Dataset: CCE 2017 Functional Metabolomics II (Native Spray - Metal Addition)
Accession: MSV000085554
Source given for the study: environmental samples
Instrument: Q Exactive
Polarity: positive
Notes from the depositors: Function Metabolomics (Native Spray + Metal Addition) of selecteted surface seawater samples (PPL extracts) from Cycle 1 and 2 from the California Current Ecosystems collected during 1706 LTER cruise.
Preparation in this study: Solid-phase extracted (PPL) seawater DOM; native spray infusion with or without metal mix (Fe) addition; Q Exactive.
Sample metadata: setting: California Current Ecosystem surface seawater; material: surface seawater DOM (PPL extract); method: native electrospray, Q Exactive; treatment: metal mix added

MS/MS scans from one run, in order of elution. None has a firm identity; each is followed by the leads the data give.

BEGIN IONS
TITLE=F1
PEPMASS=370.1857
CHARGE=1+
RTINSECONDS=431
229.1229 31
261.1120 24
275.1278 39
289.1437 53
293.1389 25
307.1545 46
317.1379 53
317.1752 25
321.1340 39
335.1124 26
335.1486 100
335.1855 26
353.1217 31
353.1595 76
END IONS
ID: Ion C18H28NO7+, likely [M+NH4]+ of C18H24O7; structure open.

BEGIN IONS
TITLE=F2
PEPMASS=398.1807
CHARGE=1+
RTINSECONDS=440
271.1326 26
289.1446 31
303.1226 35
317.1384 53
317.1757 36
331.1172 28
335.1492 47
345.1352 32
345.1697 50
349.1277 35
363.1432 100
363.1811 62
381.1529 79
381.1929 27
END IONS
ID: Ion C19H28NO8+, likely [M+NH4]+ of C19H24O8; structure open.

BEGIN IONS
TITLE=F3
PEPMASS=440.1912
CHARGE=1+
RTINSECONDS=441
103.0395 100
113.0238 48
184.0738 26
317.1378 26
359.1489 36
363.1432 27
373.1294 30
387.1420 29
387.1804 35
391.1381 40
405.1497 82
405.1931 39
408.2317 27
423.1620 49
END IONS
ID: Best ion formula, uncertain: C21H30NO9+. This spectrum alone may not be enough to confirm it.

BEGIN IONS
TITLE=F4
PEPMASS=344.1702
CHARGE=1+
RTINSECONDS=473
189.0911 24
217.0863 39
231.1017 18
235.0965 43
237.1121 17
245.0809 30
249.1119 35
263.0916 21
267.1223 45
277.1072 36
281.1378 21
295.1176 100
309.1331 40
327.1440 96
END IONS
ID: Ion C16H26NO7+, likely [M+NH4]+ of C16H22O7; structure open.

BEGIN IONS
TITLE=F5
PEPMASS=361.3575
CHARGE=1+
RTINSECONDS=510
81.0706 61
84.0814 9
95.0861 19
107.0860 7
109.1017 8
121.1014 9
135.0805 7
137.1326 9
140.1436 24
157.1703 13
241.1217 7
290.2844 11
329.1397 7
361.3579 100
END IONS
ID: Peaks explained: 157.1703 C9H21N2+, 140.1436 C9H18N+, 95.0861 C7H11+, 81.0706 C6H9+. Ion C24H45N2+, likely [M+H]+ of C24H44N2; structure open.

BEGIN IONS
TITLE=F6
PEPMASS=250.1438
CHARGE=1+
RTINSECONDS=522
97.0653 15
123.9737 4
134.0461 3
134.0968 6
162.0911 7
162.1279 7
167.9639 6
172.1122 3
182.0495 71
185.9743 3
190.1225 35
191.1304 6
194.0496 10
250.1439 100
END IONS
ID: Fragment formulas: 190.1225 C12H16NO+, 172.1122 C12H14N+, 162.1279 C11H16N+, 162.0911 C10H12NO+, 134.0968 C9H12N+, 97.0653 C6H9O+. Ion formula C14H20NO3+; adduct and structure open.

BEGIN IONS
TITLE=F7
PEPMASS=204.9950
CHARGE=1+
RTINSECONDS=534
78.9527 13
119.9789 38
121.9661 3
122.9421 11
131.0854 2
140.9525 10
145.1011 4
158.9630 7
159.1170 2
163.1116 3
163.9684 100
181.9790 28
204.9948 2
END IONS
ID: Likely inorganic or metal-containing ion.

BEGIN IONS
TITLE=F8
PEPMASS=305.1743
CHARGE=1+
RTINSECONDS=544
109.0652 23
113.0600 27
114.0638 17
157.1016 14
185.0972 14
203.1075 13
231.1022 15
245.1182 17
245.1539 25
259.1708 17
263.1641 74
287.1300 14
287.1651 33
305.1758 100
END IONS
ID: Ion formula C18H25O4+; adduct and structure open.

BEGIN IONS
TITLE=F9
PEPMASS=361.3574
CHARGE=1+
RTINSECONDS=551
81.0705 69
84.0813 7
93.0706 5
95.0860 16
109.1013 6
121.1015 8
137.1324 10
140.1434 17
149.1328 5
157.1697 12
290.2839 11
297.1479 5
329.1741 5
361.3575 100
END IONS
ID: Ion C24H45N2+, likely [M+H]+ of C24H44N2; structure open.

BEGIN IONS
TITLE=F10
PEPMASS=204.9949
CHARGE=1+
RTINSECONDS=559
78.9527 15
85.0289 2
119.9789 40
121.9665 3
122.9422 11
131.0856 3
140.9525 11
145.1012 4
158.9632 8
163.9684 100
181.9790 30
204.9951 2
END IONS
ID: Likely inorganic or metal-containing ion.

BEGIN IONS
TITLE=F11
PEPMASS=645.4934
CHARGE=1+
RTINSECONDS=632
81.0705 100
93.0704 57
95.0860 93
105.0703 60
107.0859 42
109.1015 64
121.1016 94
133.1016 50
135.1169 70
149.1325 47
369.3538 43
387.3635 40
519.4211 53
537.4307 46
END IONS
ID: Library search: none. No formula scored well. Low-mass fragments fit 135.1169 C10H15+, 133.1016 C10H13+, 121.1016 C9H13+, 109.1015 C8H13+, 105.0703 C8H9+, 95.0860 C7H11+, 93.0704 C7H9+, 81.0705 C6H9+.

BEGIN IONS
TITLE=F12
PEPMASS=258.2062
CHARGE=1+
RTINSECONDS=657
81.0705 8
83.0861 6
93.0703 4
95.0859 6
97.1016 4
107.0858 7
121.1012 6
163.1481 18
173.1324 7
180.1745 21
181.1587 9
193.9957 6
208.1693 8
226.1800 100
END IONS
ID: Ion C14H28NO3+, likely [M+H]+ of C14H27NO3; structure open.

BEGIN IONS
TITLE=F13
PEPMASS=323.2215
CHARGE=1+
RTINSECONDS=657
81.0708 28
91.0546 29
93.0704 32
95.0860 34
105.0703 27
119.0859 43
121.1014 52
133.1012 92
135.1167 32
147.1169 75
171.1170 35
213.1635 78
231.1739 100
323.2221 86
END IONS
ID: Ion formula C19H31O4+; adduct and structure open.

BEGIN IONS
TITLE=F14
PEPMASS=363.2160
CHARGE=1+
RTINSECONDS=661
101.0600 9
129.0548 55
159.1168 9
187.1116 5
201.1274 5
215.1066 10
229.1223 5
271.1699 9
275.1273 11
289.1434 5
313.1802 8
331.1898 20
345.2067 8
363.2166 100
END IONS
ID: Ion C21H31O5+, likely [M+H]+ of C21H30O5; structure open.

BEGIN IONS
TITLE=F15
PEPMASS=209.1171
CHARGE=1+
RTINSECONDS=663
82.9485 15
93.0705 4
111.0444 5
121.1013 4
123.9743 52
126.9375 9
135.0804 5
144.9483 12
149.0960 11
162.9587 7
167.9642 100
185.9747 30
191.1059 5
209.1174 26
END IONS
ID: Best ion formula, uncertain: C12H17O3+. Much of the strong signal is not assigned to this ion.

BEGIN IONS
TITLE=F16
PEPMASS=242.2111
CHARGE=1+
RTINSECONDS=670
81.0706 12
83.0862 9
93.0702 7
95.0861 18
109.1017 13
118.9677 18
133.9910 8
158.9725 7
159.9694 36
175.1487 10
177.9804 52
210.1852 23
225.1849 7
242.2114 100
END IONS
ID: Assigned ions: 210.1852 C13H24NO+, 95.0861 C7H11+. Ion formula C14H28NO2+; adduct and structure open.

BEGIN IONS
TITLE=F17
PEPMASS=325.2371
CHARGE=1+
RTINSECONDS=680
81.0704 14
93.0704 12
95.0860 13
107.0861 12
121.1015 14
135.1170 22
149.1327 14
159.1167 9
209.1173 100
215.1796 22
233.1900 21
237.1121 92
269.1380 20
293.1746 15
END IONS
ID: Ion C19H33O4+, likely [M+H]+ of C19H32O4; structure open.

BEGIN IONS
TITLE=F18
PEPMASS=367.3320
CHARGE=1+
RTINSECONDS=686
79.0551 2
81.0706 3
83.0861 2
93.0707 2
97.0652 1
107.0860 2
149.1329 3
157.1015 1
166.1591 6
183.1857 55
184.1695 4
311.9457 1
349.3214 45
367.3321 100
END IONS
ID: Fragments: 349.3214 C22H41N2O+, 183.1857 C11H23N2+, 166.1591 C11H20N+. Likely 1,13-diazacyclotetracosane-2,14-dione, O=C1CCCCCCCCCCNC(=O)CCCCCCCCCCN1 (C22H42N2O2, [M+H]+).
Candidates for C22H42N2O2 [M+H]+, with the chance of each: 1,13-diazacyclotetracosane-2,14-dione, O=C1CCCCCCCCCCNC(=O)CCCCCCCCCCN1 76% | none of these 24%

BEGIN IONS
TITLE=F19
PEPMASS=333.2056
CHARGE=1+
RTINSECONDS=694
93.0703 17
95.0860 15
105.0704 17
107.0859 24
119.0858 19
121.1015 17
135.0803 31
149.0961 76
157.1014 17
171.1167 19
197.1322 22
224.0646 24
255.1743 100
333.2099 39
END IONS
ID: Fragment formulas: 149.0961 C10H13O+, 135.0803 C9H11O+, 107.0859 C8H11+. Ion formula C20H29O4+; adduct and structure open.

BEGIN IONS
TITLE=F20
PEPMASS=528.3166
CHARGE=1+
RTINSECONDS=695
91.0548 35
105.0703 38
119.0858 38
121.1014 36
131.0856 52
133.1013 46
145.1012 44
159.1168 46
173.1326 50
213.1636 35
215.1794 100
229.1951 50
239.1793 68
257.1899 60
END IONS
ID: Best ion formula, uncertain: C27H46NO9+.

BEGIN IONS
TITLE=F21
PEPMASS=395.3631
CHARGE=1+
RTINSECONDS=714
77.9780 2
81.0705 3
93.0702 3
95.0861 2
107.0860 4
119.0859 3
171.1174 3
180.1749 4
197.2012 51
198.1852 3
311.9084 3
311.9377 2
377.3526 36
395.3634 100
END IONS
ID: Fragments: 377.3526 C24H45N2O+, 198.1852 C12H24NO+, 197.2012 C12H25N2+, 180.1749 C12H22N+, 107.0860 C8H11+, 81.0705 C6H9+. Best ion formula, uncertain: C24H47N2O2+.
Candidates for C24H46N2O2 [M+H]+, with the chance of each: 1,14-diazacyclohexacosane-2,15-dione, O=C1CCCCCCCCCCCNC(=O)CCCCCCCCCCCN1 35% | none of these 65%

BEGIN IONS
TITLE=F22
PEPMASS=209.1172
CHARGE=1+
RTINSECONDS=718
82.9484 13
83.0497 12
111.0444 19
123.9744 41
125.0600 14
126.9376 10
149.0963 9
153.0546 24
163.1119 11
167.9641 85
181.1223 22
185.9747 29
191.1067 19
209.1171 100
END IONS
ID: Best ion formula, uncertain: C12H17O3+.

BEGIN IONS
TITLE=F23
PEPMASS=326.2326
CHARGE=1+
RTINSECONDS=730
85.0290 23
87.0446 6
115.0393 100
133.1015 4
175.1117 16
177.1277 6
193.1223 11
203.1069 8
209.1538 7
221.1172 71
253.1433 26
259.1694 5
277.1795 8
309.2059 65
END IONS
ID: Fragments: 175.1117 C12H15O+, 115.0393 C5H7O3+, 85.0290 C4H5O2+. Best ion formula, uncertain: C18H32NO4+.

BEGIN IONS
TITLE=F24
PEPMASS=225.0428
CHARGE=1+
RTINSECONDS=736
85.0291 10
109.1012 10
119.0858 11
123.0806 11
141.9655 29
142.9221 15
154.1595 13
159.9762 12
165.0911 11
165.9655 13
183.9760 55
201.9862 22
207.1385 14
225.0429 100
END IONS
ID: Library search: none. No formula scored well. Low-mass fragments fit 85.0291 C4H5O2+.

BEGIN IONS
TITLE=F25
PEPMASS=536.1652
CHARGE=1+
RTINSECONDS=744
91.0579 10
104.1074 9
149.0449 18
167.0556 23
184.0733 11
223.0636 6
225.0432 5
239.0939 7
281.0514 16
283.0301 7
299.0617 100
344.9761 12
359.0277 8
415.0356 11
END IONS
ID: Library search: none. No formula scored well. Low-mass fragments fit 149.0449 C5H9O5+, 104.1074 C5H14NO+.

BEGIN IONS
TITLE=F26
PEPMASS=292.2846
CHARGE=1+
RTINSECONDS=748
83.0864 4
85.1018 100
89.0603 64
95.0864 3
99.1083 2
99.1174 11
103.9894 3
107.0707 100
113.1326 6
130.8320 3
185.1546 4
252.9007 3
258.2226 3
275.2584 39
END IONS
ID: Peaks explained: 275.2584 C16H35O3+, 107.0707 C4H11O3+, 99.1174 C7H15+, 85.1018 C6H13+. Tentatively 2-(2-dodecoxyethoxy)ethanol, CCCCCCCCCCCCOCCOCCO or a related isomer (C16H34O3, [M+NH4]+).
Candidates for C16H34O3 [M+NH4]+, with the chance of each: 2-(2-dodecoxyethoxy)ethanol, CCCCCCCCCCCCOCCOCCO 53% | 2-[2-(10-methylundecoxy)ethoxy]ethanol, CC(C)CCCCCCCCCOCCOCCO 4% | 2-[2-(9-methylundecoxy)ethoxy]ethanol, CCC(C)CCCCCCCCOCCOCCO 3% | none of these 40%

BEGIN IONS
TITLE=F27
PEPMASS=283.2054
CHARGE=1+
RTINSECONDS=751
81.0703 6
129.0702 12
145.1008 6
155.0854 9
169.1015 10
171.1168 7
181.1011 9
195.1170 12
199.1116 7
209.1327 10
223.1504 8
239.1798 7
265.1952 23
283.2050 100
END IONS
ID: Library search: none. Ranked ion formulas (unconfirmed): C20H27O+ 0.92. If C20H27O+: fragments: 265.1952 C20H25+, 209.1327 C16H17+, 195.1170 C15H15+, 169.1015 C13H13+, 155.0854 C12H11+, 129.0702 C10H9+. Mass differences fit H2O to 265.1952.

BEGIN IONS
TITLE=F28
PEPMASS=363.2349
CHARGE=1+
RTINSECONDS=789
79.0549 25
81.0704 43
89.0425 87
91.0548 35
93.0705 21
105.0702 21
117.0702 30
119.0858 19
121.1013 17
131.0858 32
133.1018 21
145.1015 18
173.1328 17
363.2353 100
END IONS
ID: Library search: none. Ranked ion formulas (unconfirmed): C22H35O2S+ 0.87. Low-mass fragments fit 133.1018 C10H13+, 131.0858 C10H11+, 117.0702 C9H9+, 105.0702 C8H9+, 93.0705 C7H9+, 91.0548 C7H7+, 81.0704 C6H9+, 79.0549 C6H7+. Often a marker: 91.0548 (benzyl or tropylium); isomers are possible.

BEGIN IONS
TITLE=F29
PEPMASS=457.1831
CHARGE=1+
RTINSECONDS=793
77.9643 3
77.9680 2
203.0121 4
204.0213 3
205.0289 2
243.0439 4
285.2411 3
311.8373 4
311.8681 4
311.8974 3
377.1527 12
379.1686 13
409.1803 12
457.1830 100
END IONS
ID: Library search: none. No formula scored well. Mass differences fit CH4S to 409.1803.
